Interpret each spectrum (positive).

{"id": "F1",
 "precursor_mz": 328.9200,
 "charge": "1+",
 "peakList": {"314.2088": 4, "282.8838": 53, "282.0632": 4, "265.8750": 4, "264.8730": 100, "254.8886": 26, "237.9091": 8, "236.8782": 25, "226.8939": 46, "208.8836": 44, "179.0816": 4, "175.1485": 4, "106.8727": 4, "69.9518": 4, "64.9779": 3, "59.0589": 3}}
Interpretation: Likely inorganic or metal-containing ion. (p = 0.80). Retention 8.2 min.

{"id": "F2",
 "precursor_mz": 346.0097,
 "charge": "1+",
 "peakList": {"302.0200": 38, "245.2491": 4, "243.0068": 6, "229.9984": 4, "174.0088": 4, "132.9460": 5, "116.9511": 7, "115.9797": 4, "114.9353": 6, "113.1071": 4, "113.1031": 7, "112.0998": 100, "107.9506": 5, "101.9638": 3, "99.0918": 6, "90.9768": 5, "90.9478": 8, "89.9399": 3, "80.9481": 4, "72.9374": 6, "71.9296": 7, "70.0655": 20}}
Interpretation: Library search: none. Formula: undetermined. Precursor loses CO2 to 302.0200. Low-mass fragments fit 99.0918 C5H11N2+, 70.0655 C4H8N+. Possible markers: 70.0655 (proline immonium). Retention 8.3 min.

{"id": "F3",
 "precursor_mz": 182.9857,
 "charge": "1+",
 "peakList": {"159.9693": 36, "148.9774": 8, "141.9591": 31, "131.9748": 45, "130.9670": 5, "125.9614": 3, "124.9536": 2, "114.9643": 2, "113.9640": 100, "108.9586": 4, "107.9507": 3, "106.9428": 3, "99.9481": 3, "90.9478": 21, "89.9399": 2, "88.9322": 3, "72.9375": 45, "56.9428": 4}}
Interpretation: Likely inorganic or metal-containing ion. (p = 0.80). Retention 8.3 min.

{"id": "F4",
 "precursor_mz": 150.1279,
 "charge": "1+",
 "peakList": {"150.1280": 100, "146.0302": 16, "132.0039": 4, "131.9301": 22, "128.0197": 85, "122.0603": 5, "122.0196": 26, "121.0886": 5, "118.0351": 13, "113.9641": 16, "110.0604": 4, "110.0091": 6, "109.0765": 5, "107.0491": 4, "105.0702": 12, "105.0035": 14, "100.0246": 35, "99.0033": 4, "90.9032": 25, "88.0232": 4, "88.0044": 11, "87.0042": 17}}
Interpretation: Ion formula probably C10H16N+. This spectrum alone may not be enough to confirm it. Much of the strong signal is not assigned to this ion. Retention 8.2 min.

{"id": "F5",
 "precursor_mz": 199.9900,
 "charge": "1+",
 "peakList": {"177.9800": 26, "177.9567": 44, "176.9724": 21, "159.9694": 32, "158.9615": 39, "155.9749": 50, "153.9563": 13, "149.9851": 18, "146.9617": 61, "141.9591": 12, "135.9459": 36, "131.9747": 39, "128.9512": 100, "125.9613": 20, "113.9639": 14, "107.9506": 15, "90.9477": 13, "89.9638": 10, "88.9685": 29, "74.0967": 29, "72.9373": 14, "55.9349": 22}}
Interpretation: Likely inorganic or metal-containing ion. (p = 0.80). Retention 8.3 min.

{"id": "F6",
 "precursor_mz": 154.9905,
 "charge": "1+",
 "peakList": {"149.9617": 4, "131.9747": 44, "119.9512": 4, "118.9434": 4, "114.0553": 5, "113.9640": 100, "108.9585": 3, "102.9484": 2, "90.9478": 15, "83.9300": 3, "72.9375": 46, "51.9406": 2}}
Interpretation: Likely inorganic or metal-containing ion. (p = 0.80). Retention 8.3 min.

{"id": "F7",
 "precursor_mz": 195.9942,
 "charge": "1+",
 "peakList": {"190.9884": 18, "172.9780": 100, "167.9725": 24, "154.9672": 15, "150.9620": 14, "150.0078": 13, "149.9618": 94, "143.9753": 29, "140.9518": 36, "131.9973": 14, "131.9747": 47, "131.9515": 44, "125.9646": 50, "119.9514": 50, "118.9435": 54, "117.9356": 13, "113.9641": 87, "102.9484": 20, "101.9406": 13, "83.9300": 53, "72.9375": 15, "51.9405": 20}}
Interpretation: Likely inorganic or metal-containing ion. (p = 0.80). Retention 8.3 min.

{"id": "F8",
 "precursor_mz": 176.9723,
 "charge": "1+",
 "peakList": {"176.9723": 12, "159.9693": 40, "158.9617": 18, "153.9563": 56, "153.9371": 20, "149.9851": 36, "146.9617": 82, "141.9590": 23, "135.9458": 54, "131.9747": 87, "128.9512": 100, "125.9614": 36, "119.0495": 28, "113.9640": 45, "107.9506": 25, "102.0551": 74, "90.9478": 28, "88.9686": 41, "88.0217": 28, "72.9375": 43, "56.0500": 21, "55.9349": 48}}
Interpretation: Likely inorganic or metal-containing ion. (p = 0.80). Retention 8.2 min.

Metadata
Sample origin: Mus musculus
Instrument: Q Exactive
Time: 10 weeks
Material: blood plasma
Title: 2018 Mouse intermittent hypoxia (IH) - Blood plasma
Tags: intermittent hypoxia, Blood plasma
